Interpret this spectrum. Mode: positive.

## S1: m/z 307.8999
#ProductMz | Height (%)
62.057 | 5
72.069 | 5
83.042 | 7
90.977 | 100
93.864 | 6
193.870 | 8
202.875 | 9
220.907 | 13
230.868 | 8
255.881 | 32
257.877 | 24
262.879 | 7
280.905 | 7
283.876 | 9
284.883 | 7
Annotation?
Reads as inorganic or metal-containing ion. Estimated probability 0.80. Retention time: 8.4 min.

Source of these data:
Instrument: Q Exactive
Run type: blank
Project: Mono-Colonized GF Reporter Mice
